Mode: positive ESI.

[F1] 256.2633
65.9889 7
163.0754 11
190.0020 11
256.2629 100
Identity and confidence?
Ion formula probably C16H34NO+. Retention time: 12.1 min.

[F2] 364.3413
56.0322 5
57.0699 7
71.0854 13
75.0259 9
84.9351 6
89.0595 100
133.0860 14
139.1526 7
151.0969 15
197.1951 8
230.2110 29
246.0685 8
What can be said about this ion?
C20H46NO4+; most likely C20H42O4 as [M+NH4]+. No structure assigned. (p = 0.75). Retention time: 12.2 min.
Chance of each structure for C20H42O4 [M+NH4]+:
0.44 2-[2-(2-tetradecoxyethoxy)ethoxy]ethanol, CCCCCCCCCCCCCCOCCOCCOCCO
0.10 1-[2-[2-(2-heptoxyethoxy)ethoxy]ethoxy]heptane, CCCCCCCOCCOCCOCCOCCCCCCC
0.46 not listed
Peak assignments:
57.0699: C4H9+
71.0854: C5H11+
151.0969: C6H15O4+

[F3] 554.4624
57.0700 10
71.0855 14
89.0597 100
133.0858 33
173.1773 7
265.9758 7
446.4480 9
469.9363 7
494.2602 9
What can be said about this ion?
[M+NH4]+ of C29H60O8; a weak lead is CCCCCCCCCCCCCCCOCCOCCOCCOCCOCCOCCOCCO or something close to it. (p = 0.54). Retention time: 12.3 min.
Chance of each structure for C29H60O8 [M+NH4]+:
0.54 CCCCCCCCCCCCCCCOCCOCCOCCOCCOCCOCCOCCO
0.04 CC(C)CCCC(C)CCCC(C)CCOCCOCCOCCOCCOCCOCCOCCO
0.42 not listed
Peak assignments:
57.0700: C4H9+
71.0855: C5H11+

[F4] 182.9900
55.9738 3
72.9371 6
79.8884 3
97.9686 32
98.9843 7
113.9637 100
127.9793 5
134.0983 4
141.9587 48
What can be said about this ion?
Reads as inorganic or metal-containing ion. (p = 0.80). Retention time: 12.9 min.

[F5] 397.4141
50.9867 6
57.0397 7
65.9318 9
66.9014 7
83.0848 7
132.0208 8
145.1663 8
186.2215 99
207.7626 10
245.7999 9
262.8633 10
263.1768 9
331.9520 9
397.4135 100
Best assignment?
Low-mass fragments fit 83.0848 C6H11+. Ranked ion formulas (unconfirmed): C25H53N2O+, score 0.13. Retention time: 13.2 min.

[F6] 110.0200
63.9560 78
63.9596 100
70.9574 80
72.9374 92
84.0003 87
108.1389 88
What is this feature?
Reads as inorganic or metal-containing ion. (p = 0.65). Retention time: 13.3 min.

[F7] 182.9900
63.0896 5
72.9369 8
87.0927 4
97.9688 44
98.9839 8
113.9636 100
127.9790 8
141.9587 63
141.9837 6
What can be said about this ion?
Reads as inorganic or metal-containing ion. (p = 0.80). Retention time: 13.5 min.

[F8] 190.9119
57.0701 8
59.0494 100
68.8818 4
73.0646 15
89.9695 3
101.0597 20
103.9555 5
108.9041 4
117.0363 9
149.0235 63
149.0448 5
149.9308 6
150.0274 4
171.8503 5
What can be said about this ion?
Not annotated. Retention time: 13.9 min.

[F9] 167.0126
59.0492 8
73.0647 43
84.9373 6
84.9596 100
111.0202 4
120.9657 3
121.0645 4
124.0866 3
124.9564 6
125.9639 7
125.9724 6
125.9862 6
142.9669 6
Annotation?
Reads as inorganic or metal-containing ion. (p = 0.80). Retention time: 14.1 min.

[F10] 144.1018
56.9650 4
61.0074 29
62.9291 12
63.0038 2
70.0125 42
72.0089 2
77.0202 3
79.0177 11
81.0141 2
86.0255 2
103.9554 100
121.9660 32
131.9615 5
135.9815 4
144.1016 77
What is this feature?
Ion formula probably C7H14NO2+. Much of the strong signal is not assigned to this ion. Retention time: 14.2 min.

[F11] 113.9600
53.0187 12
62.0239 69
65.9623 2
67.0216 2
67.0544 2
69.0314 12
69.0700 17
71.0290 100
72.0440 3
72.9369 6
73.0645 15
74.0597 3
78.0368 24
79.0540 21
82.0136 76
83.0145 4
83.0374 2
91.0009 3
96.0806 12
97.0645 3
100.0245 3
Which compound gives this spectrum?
Unknown. Retention time: 14.2 min.

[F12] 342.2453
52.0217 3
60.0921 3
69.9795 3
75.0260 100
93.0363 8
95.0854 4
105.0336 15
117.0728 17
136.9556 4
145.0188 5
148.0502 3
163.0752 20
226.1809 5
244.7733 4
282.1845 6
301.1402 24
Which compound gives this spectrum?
Ranked ion formulas (unconfirmed): C19H36NO2S+, score 0.65. If right, neutral C19H35NO2S, [M+H]+. Under C19H36NO2S+: assigned ions: 226.1809 C13H24NO2+, 163.0752 C10H11O2+, 117.0728 C6H13S+, 105.0336 C7H5O+, 95.0854 C7H11+, 93.0363 C3H9OS+, 75.0260 C3H7S+. Retention time: 14.7 min.

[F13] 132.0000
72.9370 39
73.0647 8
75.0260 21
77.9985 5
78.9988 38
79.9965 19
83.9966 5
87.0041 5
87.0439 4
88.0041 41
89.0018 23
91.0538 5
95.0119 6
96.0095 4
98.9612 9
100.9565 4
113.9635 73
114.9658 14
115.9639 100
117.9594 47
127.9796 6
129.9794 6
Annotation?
No confident match or formula. Retention time: 14.7 min.

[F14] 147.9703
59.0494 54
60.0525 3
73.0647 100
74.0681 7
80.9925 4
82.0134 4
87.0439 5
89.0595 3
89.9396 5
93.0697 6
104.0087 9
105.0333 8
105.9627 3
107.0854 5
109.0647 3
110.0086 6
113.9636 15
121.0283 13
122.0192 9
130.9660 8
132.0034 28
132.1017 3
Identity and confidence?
Unknown. Retention time: 14.8 min.

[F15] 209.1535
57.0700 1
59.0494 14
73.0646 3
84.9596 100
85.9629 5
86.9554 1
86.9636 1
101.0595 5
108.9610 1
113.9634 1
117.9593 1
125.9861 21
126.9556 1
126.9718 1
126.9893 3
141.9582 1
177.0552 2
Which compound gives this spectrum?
Ion formula probably C13H21O2+. The call may need more than this one scan. Much of the strong signal is not assigned to this ion. Retention time: 14.8 min.

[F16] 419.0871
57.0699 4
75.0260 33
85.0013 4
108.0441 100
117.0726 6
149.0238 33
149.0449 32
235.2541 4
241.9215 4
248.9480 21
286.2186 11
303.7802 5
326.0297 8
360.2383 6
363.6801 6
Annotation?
Ranked ion formulas (unconfirmed): C17H20N2NaO7S+, score 0.10. Retention time: 14.9 min.

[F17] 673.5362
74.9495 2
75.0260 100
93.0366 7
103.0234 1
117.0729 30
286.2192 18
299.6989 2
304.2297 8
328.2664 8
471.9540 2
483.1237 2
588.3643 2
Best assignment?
Ranked ion formulas (unconfirmed): C41H73N2O3S+, score 0.31. Retention time: 14.9 min.

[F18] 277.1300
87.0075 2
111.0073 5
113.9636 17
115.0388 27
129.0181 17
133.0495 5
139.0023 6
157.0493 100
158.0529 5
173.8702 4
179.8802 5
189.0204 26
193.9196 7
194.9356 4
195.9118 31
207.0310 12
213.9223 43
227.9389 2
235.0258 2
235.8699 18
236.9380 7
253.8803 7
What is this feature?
Low-mass fragments fit 115.0388 C5H7O3+. Retention time: 15.0 min.

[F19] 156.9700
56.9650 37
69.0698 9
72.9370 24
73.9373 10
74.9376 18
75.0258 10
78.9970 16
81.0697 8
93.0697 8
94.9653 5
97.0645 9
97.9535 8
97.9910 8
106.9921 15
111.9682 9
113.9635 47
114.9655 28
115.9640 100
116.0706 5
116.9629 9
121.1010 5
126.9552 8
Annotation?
Precursor loses HNCO to 113.9635. Retention time: 15.0 min.

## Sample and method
The study covers: Bacteria, Fungi
Acquired on: Q Exactive Plus
Extract: 50% methanol soak
Method: reverse phase LC-MS/MS, Q Exactive Plus
Material: wood shavings extract
Data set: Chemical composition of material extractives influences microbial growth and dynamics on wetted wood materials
Tags: metabolomics, built environment, wood
Repository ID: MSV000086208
